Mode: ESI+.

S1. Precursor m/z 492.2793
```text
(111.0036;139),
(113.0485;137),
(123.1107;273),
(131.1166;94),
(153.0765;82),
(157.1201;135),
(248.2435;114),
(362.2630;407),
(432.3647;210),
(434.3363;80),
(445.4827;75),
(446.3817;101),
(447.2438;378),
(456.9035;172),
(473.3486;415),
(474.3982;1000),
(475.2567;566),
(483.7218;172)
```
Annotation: Composition C23H42NO10+; not identified further. A better scan would help confirm this. Much of the strong signal is not assigned to this ion. It comes off at 382 s.

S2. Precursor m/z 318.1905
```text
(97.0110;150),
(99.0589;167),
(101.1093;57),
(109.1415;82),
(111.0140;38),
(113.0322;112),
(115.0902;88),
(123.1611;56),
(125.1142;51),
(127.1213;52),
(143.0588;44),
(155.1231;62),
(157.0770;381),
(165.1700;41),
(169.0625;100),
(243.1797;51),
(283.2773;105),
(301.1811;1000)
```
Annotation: Composition C15H28NO6+; not identified further. A better scan would help confirm this. Much of the strong signal is not assigned to this ion. It comes off at 382 s.

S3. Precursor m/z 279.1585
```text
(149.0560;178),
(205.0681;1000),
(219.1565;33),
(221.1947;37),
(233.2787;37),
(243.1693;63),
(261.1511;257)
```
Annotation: Composition C16H23O4+; not identified further. A better scan would help confirm this. Much of the strong signal is not assigned to this ion. It comes off at 384 s.

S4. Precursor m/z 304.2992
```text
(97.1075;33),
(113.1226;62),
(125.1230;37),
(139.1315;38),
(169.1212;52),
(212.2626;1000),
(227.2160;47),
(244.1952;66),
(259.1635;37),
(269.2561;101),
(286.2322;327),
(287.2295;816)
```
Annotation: Best ion formula, uncertain: C21H38N+. Much of the strong signal is not assigned to this ion. It comes off at 385 s.

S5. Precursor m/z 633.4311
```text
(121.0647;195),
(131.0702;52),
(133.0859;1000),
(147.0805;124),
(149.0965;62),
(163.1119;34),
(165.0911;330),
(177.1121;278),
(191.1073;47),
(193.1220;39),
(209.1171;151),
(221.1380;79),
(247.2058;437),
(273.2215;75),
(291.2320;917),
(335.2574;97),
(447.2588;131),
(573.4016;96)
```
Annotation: Best ion formula, uncertain: C32H61N2O10+. It comes off at 391 s.
Structure candidates for C32H57NO10 [M+NH4]+, most likely first: 0.18 CCCCCCCCCc1ccc(OCCOCCOCCOCCOCCOCCOCCOCCOC(N)=O)cc1 (in silico); 0.82 something else
Peak formulas, by exact mass: 573.4016 C31H57O9+ (loss of CH4N2O); 447.2588 C22H39O9+; 335.2574 C21H35O3+; 291.2320 C19H31O2+; 273.2215 C19H29O+; 247.2058 C17H27O+; 221.1380 C10H21O5+; 209.1171 C12H17O3+; 191.1073 C12H15O2+; 177.1121 C8H17O4+; 165.0911 C10H13O2+; 149.0965 C10H13O+; 147.0805 C10H11O+; 133.0859 C6H13O3+; 131.0702 C6H11O3+; 121.0647 C8H9O+

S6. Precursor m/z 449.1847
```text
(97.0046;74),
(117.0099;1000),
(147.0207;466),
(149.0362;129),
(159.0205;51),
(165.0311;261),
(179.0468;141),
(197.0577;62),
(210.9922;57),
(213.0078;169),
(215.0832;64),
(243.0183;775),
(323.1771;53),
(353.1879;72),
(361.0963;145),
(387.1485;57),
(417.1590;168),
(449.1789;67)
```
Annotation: Best ion formula, uncertain: C20H35O7P2+. It comes off at 391 s.
Peak formulas, by exact mass: 417.1590 C19H31O6P2+ (loss of CH4O); 387.1485 C18H29O5P2+ (loss of C2H6O2); 361.0963 C15H23O6P2+ (loss of C5H12O); 353.1879 C19H30O4P+ (loss of CH5O3P); 323.1771 C18H28O3P+; 243.0183 C6H13O6P2+; 215.0832 C10H16O3P+; 213.0078 C5H11O5P2+; 210.9922 C5H9O5P2+; 179.0468 C6H12O4P+; 165.0311 C5H10O4P+; 159.0205 C6H8O3P+; 149.0362 C5H10O3P+; 147.0207 C5H8O3P+; 97.0046 CH6O3P+

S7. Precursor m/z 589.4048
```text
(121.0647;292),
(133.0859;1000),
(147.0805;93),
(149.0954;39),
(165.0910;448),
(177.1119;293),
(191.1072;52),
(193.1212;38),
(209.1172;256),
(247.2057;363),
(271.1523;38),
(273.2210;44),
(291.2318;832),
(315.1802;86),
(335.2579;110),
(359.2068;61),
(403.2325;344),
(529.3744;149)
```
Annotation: C30H57N2O9+; most likely C30H53NO9 as [M+NH4]+. No structure assigned. It comes off at 394 s.
Structure candidates for C30H53NO9 [M+NH4]+, most likely first: 0.11 CCCCCCCCCc1ccc(OCCOCCOCCOCCOCCOCCOCCOC(N)=O)cc1 (in silico); 0.89 something else
Peak formulas, by exact mass: 529.3744 C29H53O8+ (loss of CH4N2O); 403.2325 C20H35O8+; 359.2068 C18H31O7+; 335.2579 C21H35O3+; 315.1802 C16H27O6+; 291.2318 C19H31O2+; 273.2210 C19H29O+; 247.2057 C17H27O+; 209.1172 C12H17O3+; 191.1072 C12H15O2+; 177.1119 C8H17O4+; 165.0910 C10H13O2+; 147.0805 C10H11O+; 133.0859 C6H13O3+; 121.0647 C8H9O+

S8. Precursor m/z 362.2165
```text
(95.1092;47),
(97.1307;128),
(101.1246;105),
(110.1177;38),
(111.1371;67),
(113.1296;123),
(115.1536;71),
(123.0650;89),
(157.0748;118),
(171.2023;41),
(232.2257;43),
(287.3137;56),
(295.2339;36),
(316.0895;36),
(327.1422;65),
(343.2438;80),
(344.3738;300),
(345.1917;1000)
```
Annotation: C17H32NO7+; most likely C17H28O7 as [M+NH4]+. No structure assigned. A better scan would help confirm this. It comes off at 397 s.
Peak formulas, by exact mass: 345.1917 C17H29O7+ (loss of NH3); 123.0650 C4H11O4+

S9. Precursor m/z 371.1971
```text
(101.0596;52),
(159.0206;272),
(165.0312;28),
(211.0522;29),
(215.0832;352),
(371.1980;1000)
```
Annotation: Likely metal adduct ion. It comes off at 398 s.

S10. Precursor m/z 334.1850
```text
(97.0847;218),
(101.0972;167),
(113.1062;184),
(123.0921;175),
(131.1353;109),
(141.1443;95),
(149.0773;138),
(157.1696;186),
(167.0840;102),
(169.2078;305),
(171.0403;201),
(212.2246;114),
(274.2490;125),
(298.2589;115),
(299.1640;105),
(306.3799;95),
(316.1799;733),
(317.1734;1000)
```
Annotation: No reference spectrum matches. No formula scored well. Small ions: 157.1696 C9H21N2+, 123.0921 C7H11N2+. It comes off at 399 s.

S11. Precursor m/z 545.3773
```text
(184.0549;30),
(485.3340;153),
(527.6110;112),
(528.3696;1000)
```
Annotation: Best ion formula, uncertain: C28H53N2O8+. A better scan would help confirm this. Much of the strong signal is not assigned to this ion. It comes off at 402 s.

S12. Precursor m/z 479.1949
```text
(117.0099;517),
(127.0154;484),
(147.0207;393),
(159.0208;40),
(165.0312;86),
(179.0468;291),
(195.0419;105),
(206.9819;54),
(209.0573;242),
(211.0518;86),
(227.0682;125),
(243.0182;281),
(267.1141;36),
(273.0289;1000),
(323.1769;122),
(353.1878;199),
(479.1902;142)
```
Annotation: C21H37O8P2+; most likely C21H36O8P2 as [M+H]+. No structure assigned. It comes off at 402 s.
Structure candidates for C21H36O8P2 [M+H]+, most likely first: 0.13 COP(=O)(OC)OCC1(CO)COP(Oc2ccc(C(C)(C)C)cc2C(C)(C)C)OC1 (in silico); 0.87 something else
Peak formulas, by exact mass: 479.1902 C21H37O8P2+ precursor; 353.1878 C19H30O4P+; 323.1769 C18H28O3P+; 273.0289 C7H15O7P2+; 243.0182 C6H13O6P2+; 211.0518 C10H12O3P+; 209.0573 C7H14O5P+; 206.9819 C2H9O7P2+; 195.0419 C6H12O5P+; 179.0468 C6H12O4P+; 165.0312 C5H10O4P+; 159.0208 C6H8O3P+; 147.0207 C5H8O3P+; 127.0154 C2H8O4P+

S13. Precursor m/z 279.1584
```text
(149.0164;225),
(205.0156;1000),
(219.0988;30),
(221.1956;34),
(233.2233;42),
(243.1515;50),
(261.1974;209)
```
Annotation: Composition C16H23O4+; not identified further. A better scan would help confirm this. Much of the strong signal is not assigned to this ion. It comes off at 404 s.

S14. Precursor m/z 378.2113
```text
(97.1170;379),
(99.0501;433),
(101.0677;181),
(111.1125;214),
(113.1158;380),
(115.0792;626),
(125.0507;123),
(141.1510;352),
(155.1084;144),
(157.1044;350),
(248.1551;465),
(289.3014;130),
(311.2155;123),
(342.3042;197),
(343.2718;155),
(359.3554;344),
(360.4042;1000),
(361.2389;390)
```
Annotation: Best ion formula, uncertain: C17H32NO8+. A better scan would help confirm this. Much of the strong signal is not assigned to this ion. It comes off at 404 s.

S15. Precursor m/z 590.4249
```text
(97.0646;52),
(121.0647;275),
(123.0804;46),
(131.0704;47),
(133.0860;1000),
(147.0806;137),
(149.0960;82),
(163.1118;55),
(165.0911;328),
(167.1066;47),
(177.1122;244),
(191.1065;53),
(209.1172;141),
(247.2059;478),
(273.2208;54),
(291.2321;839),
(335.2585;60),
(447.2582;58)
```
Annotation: [M+NH4]+ of C31H56O9; a weak lead is CCCCCCCCCc1ccc(OCCOCCOCCOCCOCCOCCOCCOCCO)cc1 or something close to it. It comes off at 405 s.
Structure candidates for C31H56O9 [M+NH4]+, most likely first: 0.32 CCCCCCCCCc1ccc(OCCOCCOCCOCCOCCOCCOCCOCCO)cc1; 0.06 CCCCCCC(C)(C)c1ccc(OCCOCCOCCOCCOCCOCCOCCOCCO)cc1; 0.04 CCC(C)CCC(CC)c1ccc(OCCOCCOCCOCCOCCOCCOCCOCCO)cc1; 0.04 CCCCC(CCCC)c1ccc(OCCOCCOCCOCCOCCOCCOCCOCCO)cc1; 0.03 CCCCCC(C)(CC)c1ccc(OCCOCCOCCOCCOCCOCCOCCOCCO)cc1; 0.51 something else
Peak formulas, by exact mass: 447.2582 C22H39O9+; 291.2321 C19H31O2+; 273.2208 C19H29O+; 247.2059 C17H27O+; 209.1172 C12H17O3+; 191.1065 C12H15O2+; 167.1066 C10H15O2+; 165.0911 C10H13O2+; 163.1118 C11H15O+; 149.0960 C10H13O+; 147.0806 C10H11O+; 131.0704 C6H11O3+; 123.0804 C8H11O+; 121.0647 C8H9O+; 97.0646 C6H9O+

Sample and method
Organism: Homo sapiens
MS platform: LTQ Orbitrap Velos
Preparation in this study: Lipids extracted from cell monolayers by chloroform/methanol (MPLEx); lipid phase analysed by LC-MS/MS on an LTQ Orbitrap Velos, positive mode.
Time: 8 h
Treatment: mock infection (no virus)
Extract: chloroform/methanol lipid phase (MPLEx)
Material: hepatocarcinoma cell line cells
Method: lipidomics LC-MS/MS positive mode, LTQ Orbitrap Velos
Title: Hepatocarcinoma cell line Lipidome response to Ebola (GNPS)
Keywords: omics, lipidomics, Ebola
